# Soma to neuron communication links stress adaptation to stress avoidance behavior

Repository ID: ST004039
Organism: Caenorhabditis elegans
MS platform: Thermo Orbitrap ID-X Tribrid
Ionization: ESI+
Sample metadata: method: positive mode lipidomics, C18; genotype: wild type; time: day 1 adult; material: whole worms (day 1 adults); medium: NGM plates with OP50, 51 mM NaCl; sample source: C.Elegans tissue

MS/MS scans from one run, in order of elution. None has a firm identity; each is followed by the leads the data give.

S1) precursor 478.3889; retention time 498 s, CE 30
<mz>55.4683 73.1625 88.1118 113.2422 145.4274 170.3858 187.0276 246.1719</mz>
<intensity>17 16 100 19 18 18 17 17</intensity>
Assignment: Tentative composition C29H52NO4+. The spectrum may be mixed.

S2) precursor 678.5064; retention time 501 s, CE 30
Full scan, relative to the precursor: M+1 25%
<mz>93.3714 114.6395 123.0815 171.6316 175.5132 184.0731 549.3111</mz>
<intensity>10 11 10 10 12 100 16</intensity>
<label>"" "" "" "" "" "C5H15NO4P+" ""</label>
Assignment: Probably PC 28:0, C36H72NO8P, as [M+H]+.

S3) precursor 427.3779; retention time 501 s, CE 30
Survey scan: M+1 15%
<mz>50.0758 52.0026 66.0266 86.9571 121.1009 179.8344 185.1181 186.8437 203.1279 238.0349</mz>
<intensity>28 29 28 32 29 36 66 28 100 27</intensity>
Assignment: Tentative composition C26H51O4+. Much of the strong signal is not assigned to this ion.

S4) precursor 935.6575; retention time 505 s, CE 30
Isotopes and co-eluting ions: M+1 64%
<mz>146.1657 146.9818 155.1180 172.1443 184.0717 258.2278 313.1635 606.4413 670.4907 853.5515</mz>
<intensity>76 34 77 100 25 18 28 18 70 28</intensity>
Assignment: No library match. No formula scored well. Fragments with one fitting formula: 172.1443 C8H18N3O+, 155.1180 C8H15N2O+.

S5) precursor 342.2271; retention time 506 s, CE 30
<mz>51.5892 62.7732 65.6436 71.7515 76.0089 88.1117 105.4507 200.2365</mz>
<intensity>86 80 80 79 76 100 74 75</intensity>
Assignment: Tentative composition C18H32NO5+. Another ion of the same compound would help confirm this. Much of the strong signal is not assigned to this ion. The spectrum may be mixed.

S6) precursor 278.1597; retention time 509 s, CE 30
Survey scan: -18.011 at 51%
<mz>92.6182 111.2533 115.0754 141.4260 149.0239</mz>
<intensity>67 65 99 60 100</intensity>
<label>"" "" "C6H11O2+" "" "C8H5O3+"</label>
Assignment: Tentative composition C12H24NO6+. Another ion of the same compound would help confirm this.

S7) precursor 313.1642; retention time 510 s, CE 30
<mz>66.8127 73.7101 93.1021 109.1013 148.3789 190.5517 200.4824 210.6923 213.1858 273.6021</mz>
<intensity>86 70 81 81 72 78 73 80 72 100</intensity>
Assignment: Tentative composition C16H25O6+. Another ion of the same compound would help confirm this. Much of the strong signal is not assigned to this ion. The spectrum may be mixed.

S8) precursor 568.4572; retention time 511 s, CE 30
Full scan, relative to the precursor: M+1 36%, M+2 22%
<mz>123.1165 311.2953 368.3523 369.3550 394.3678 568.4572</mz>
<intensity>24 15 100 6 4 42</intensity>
<label>"C9H15+" "" "C23H46NO2+" "" "C25H48NO2+" "precursor"</label>
Assignment: C33H62NO6+; most likely C33H61NO6 as [M+H]+. No structure assigned.
Ranked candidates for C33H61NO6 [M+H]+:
CCCCCCCCCCCCCCCCCC(=O)OCCN1C(C)(C)CC(OC(=O)CCC(=O)O)CC1(C)C (in silico) 0.21
something else 0.79

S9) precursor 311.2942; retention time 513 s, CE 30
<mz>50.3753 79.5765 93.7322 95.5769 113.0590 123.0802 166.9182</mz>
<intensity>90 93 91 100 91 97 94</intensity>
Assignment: Composition C20H39O2+; not identified further. May be an in-source fragment. Much of the strong signal is not assigned to this ion. The spectrum may be mixed.

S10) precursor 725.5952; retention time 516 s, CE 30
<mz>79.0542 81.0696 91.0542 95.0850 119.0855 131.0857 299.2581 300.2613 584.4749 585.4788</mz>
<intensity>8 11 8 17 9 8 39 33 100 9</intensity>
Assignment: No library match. No formula scored well. Fragments with one fitting formula: 131.0857 C10H11+, 119.0855 C9H11+, 95.0850 C7H11+, 91.0542 C7H7+, 81.0696 C6H9+, 79.0542 C6H7+. The spectrum may be mixed.

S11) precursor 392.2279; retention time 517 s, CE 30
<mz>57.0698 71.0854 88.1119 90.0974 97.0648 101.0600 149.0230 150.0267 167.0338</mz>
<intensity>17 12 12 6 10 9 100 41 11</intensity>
<label>"C4H9+" "C5H11+" "C5H14N+" "" "C6H9O+" "C5H9O2+" "C8H5O3+" "" "C8H7O4+"</label>
Assignment: Tentative composition C18H34NO8+. Another ion of the same compound would help confirm this. The spectrum may be mixed.

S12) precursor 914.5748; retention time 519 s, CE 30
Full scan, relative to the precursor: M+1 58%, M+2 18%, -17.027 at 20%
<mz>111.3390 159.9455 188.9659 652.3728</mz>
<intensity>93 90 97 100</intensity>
<label>"" "" "" "C35H57O9P+•"</label>
Assignment: Probably PI 39:6, C48H81O13P, as [M+NH4]+. A better scan would help confirm this.

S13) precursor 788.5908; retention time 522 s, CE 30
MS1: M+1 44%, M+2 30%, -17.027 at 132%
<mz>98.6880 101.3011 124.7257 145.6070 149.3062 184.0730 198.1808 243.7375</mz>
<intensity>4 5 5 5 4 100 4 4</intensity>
<label>"" "" "" "" "" "C5H15NO4P+" "" ""</label>
Assignment: Tentative composition C42H83N3O8P+. Another ion of the same compound would help confirm this.

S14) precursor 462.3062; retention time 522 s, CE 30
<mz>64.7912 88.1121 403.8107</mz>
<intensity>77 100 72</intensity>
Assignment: Reads as siloxane background ion. A better scan would help confirm this. The spectrum may be mixed.

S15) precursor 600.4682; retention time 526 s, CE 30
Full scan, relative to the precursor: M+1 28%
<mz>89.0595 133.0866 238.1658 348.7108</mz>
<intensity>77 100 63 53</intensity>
<label>"C4H9O2+" "C6H13O3+" "" ""</label>
Assignment: Tentatively Polidocanol, CCCCCCCCCCCCOCCOCCOCCOCCOCCOCCOCCOCCOCCO or a related isomer (C30H62O10, [M+NH4]+).
Ranked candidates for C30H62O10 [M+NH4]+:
Polidocanol, CCCCCCCCCCCCOCCOCCOCCOCCOCCOCCOCCOCCOCCO 0.32
CCCCCCOCCOCCOCCOCCOCCOCCOCCOCCOCCOCCCCCC 0.06
CCCCCCCOCCOCCOCCOCCOCCOCCOCCOCCOCCOCCCCC 0.05
something else 0.57

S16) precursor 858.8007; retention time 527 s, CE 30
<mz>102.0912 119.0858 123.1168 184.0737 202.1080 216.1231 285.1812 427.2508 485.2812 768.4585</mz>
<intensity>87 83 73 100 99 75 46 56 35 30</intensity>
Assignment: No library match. No formula scored well. Fragments with one fitting formula: 123.1168 C9H15+, 102.0912 C5H12NO+.

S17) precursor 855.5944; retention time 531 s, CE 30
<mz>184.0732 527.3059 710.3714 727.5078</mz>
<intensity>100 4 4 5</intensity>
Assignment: Probably PS 41:4, C47H84NO10P, as [M+H]+. What was isolated is the M+1 isotope of that ion.

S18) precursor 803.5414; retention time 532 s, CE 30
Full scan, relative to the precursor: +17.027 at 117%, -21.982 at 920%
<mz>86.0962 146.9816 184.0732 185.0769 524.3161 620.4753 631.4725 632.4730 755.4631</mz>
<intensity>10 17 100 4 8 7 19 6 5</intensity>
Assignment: Tentative composition C44H78NNaO8P+. What was isolated is the M+1 isotope of that ion.

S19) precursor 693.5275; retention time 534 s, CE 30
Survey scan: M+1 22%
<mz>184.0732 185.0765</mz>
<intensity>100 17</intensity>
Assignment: Lipid PC 29:0 (C37H74NO8P, [M+H]+); chains and positions are not fixed. What was isolated is the M+1 isotope of that ion.

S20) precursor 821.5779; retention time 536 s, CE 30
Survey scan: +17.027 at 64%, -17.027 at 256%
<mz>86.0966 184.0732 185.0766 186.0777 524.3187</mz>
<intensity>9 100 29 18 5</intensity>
<label>"C5H12N+" "C5H15NO4P+" "" "" ""</label>
Assignment: Tentative composition C46H82N2O8P+. Another ion of the same compound would help confirm this.

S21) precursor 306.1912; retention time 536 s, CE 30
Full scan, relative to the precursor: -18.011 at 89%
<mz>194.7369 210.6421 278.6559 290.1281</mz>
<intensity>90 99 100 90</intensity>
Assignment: Tentative composition C14H28NO6+. A better scan would help confirm this. Much of the strong signal is not assigned to this ion.

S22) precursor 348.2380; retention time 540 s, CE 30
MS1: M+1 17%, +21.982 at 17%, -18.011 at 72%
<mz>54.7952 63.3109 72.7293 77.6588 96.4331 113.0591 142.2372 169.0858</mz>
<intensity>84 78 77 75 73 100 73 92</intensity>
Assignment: Tentative composition C17H34NO6+. Much of the strong signal is not assigned to this ion.

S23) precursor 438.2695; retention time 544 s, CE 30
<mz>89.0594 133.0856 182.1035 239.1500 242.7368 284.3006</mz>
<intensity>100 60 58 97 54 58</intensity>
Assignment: Tentative composition C20H40NO9+. The call may need more than this one scan. The spectrum may be mixed.

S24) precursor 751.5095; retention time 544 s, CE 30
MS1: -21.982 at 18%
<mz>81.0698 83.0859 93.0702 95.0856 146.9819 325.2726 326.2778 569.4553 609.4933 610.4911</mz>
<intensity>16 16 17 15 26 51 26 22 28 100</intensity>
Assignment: Composition C42H73NO8P+; not identified further. What was isolated is the M+1 isotope of that ion.

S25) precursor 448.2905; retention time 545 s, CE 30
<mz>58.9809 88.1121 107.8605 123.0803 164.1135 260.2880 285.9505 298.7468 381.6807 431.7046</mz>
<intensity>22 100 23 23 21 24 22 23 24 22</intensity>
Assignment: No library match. No formula scored well. Fragments with one fitting formula: 123.0803 C8H11O+, 88.1121 C5H14N+. The spectrum may be mixed.

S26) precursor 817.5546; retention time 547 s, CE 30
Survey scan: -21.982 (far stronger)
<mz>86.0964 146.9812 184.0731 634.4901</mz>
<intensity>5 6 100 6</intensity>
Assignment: Tentative composition C45H80NNaO8P+. Class: Glycerophospholipids. What was isolated is the M+1 isotope of that ion.

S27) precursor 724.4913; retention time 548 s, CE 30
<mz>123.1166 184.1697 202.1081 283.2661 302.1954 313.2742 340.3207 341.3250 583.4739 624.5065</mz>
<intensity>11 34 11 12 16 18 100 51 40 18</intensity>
<label>"C9H15+" "C11H22NO+" "" "" "C15H28NO5+" "" "C21H42NO2+" "" "" ""</label>
Assignment: Tentative composition C40H71NO8P+. The spectrum may be mixed.

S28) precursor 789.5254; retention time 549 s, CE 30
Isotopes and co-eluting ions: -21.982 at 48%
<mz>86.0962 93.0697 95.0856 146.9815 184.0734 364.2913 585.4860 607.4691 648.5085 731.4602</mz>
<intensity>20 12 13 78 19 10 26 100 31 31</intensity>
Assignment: Composition C45H75NO8P+; not identified further. Class: Glycerophospholipids. What was isolated is the M+1 isotope of that ion.

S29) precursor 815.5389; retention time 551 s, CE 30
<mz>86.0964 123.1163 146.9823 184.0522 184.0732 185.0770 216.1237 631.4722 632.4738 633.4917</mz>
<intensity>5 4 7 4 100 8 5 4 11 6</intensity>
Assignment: Composition C45H78NNaO8P+; not identified further. What was isolated is the M+1 isotope of that ion. The spectrum may be mixed.

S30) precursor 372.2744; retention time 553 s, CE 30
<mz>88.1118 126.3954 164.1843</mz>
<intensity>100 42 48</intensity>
<label>"C5H14N+" "" ""</label>
Assignment: Tentative composition C20H38NO5+. A better scan would help confirm this. The spectrum may be mixed.
Ranked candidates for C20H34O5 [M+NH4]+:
PGD1, CCCCCC(O)C=CC1C(=O)CC(O)C1CCCCCCC(=O)O 0.21
alprostadil, CCCCCC(O)C=CC1C(O)CC(=O)C1CCCCCCC(=O)O 0.03
something else 0.76
